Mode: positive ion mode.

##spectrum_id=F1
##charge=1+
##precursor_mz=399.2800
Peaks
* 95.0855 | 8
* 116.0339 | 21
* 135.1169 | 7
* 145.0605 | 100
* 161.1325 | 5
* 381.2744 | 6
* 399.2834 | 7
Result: Fragments with one fitting formula: 161.1325 C12H17+, 145.0605 C5H9N2O3+, 135.1169 C10H15+, 116.0339 C4H6NO3+, 95.0855 C7H11+. tR 6.1 min.

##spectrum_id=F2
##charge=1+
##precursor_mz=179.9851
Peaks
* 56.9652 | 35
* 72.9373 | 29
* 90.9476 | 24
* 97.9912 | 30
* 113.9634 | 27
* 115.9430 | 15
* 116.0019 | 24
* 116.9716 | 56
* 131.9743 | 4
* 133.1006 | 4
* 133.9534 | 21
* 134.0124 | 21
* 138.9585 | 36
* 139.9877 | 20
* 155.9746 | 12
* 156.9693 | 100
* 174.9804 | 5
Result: Reads as iron adduct ion (FeC5H6N3O+). Estimated probability 0.94. tR 6.1 min.

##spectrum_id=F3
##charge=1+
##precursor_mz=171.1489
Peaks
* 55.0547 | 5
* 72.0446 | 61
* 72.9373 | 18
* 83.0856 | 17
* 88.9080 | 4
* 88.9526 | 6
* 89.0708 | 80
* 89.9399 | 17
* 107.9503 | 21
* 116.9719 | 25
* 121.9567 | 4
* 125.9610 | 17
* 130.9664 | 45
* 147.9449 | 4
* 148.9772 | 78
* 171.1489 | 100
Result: [M+H]+ of C9H18N2O; best candidate, uncertain: 3-Cyclohexyl-1,1-dimethylurea, CN(C)C(=O)NC1CCCCC1. tR 6.1 min.

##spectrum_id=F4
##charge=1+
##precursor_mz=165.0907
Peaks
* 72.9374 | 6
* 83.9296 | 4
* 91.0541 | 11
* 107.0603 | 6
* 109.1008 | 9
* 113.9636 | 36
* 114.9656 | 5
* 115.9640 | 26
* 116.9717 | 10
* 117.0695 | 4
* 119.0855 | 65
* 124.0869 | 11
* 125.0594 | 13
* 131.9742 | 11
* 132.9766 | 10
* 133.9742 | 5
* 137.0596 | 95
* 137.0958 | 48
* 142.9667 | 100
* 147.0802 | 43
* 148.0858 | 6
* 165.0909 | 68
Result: Likely formula C10H12O2 ([M+H]+, ion C10H13O2+). Estimated probability 0.81. tR 6.1 min.
Candidates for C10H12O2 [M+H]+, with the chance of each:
  Thymoquinone, CC1=CC(=O)C(C(C)C)=CC1=O, p=0.26
  3-methyl-6-propan-2-ylcyclohexa-3,5-diene-1,2-dione, CC1=CC=C(C(C)C)C(=O)C1=O, p=0.09
  2-methyl-6-propan-2-ylcyclohexa-2,5-diene-1,4-dione, CC1=CC(=O)C=C(C(C)C)C1=O, p=0.07
  2-ethylidene-4-propan-2-ylcyclopent-4-ene-1,3-dione, CC=C1C(=O)C=C(C(C)C)C1=O, p=0.05
  2,6-dimethyl-2,3-dihydro-1-benzofuran-4-ol, Cc1cc(O)c2c(c1)OC(C)C2, p=0.04
  something else, p=0.49
Peak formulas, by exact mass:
  165.0909 precursor
  147.0802 C10H11O+ loss of H2O
  137.0958 C9H13O+ loss of CO
  137.0596 C8H9O2+ loss of C2H4
  125.0594 C7H9O2+ loss of C3H4
  119.0855 C9H11+ loss of CH2O2
  117.0695 C9H9+ loss of CH4O2
  109.1008 C8H13+ loss of C2O2
  91.0541 C7H7+ loss of C3H6O2

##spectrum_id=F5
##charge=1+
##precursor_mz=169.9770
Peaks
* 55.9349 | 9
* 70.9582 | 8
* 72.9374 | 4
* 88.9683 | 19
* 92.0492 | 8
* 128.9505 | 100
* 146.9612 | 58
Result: Reads as inorganic or metal-containing ion. Estimated probability 0.80. tR 6.1 min.

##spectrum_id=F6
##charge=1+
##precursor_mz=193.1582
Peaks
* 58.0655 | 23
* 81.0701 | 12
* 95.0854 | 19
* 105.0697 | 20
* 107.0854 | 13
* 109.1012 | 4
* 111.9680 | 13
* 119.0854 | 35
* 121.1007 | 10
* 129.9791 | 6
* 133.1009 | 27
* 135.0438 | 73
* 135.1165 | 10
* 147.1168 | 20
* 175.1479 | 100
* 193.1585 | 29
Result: Likely formula C13H20O ([M+H]+, ion C13H21O+). Estimated probability 0.79. tR 6.2 min.
Peak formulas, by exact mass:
  193.1585 precursor
  175.1479 C13H19+ loss of H2O
  147.1168 C11H15+ loss of C2H6O
  135.1165 C10H15+ loss of C3H6O
  133.1009 C10H13+ loss of C3H8O
  121.1007 C9H13+ loss of C4H8O
  119.0854 C9H11+ loss of C4H10O
  109.1012 C8H13+ loss of C5H8O
  107.0854 C8H11+ loss of C5H10O
  105.0697 C8H9+ loss of C5H12O
  95.0854 C7H11+ loss of C6H10O
  81.0701 C6H9+ loss of C7H12O

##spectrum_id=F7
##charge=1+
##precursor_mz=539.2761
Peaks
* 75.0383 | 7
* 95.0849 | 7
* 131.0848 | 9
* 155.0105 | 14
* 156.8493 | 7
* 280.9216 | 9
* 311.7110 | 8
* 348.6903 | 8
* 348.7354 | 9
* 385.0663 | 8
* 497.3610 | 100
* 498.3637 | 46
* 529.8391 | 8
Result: Fragments with one fitting formula: 131.0848 C10H11+, 95.0849 C7H11+. tR 6.2 min.

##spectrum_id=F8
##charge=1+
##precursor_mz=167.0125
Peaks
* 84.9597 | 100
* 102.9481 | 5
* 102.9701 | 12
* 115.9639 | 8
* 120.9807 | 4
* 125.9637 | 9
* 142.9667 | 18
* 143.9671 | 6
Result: Reads as inorganic or metal-containing ion. Estimated probability 0.80. tR 6.2 min.

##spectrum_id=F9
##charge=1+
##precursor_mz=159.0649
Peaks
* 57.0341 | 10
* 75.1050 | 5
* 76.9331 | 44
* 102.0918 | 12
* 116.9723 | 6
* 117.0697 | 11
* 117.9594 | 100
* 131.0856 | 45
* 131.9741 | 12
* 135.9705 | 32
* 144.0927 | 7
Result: Reads as inorganic or metal-containing ion. This scan alone may not settle the call. Estimated probability 0.78. tR 6.2 min.

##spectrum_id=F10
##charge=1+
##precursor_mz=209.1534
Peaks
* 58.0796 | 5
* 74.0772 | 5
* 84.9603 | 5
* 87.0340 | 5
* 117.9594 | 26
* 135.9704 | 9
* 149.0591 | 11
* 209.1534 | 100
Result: Reads as inorganic or metal-containing ion. Estimated probability 0.80. tR 6.3 min.

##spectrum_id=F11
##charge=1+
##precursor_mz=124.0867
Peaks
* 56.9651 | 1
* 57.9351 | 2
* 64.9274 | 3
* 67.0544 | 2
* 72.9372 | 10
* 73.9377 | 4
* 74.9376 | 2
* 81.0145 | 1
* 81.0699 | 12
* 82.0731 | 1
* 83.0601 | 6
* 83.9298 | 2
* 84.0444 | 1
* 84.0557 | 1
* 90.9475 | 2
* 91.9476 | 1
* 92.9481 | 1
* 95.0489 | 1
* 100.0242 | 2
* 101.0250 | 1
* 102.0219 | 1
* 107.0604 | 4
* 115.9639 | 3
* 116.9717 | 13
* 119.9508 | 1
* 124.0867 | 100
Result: Ion formula C6H10N3+; adduct and structure open. tR 6.3 min.

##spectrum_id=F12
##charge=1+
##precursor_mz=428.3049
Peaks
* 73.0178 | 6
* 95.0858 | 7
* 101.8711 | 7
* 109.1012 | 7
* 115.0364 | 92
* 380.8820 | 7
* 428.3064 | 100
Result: Ion formula probably C22H44NaO6+. The selected precursor is its M+1 isotope peak. Estimated probability 0.57. tR 6.3 min.

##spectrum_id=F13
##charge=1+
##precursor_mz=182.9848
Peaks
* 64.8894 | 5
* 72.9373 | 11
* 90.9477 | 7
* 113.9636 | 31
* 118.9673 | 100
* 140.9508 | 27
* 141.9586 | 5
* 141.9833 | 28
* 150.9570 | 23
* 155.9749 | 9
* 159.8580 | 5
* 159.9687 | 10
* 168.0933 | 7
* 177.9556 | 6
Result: Reads as inorganic or metal-containing ion. Estimated probability 0.80. tR 6.4 min.

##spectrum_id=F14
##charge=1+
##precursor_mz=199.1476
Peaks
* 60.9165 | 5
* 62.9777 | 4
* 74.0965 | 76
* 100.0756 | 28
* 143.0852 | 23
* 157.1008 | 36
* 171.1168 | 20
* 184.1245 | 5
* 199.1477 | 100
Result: Ion formula C15H19+; adduct and structure open. tR 6.4 min.

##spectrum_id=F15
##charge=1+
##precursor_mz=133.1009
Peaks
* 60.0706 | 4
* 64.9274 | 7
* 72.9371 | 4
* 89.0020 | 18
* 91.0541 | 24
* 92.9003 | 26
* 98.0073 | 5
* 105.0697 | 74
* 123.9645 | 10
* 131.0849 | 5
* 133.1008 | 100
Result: Likely formula C10H14O ([M+H-H2O]+, ion C10H13+). This scan alone may not settle the call. Estimated probability 0.89. tR 6.4 min.
Candidates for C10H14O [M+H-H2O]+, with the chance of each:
  4-tert-Butylphenol, CC(C)(C)c1ccc(O)cc1, p=0.12
  p-Cymen-8-ol, Cc1ccc(C(C)(C)O)cc1, p=0.04
  Cuminyl alcohol, CC(C)c1ccc(CO)cc1, p=0.03
  something else, p=0.81
Peak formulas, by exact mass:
  133.1008 precursor
  105.0697 C8H9+ loss of C2H4
  91.0541 C7H7+ loss of C3H6

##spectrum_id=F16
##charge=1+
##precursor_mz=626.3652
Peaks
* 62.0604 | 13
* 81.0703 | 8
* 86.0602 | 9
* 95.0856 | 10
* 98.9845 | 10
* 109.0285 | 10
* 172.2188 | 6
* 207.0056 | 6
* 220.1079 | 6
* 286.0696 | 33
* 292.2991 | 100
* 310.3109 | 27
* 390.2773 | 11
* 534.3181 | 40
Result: Ion formula probably C29H57NO11P+. Estimated probability 0.57. tR 6.4 min.
Peak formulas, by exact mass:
  534.3181 C26H49NO8P+ loss of C3H8O3
  390.2773 C20H41NO4P+
  310.3109 C20H40NO+
  292.2991 C20H38N+
  286.0696 C15H12NO5+
  207.0056 C6H8O6P+
  109.0285 C6H5O2+
  98.9845 H4O4P+
  95.0856 C7H11+
  86.0602 C4H8NO+
  81.0703 C6H9+
  62.0604 C2H8NO+

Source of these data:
Species: Mus musculus
Mass spectrometer: Q Exactive
Latitude and longitude as deposited: 42.06 N, 87.67 W
Method: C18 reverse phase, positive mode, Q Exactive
Material: stool
Extract: methanol-water (1:1)
Time: necropsy
Sleep: sleep deprivation
Strain: C57BL/6N
Treatment: MV
Dataset: ONR Primary - Stool
Accession: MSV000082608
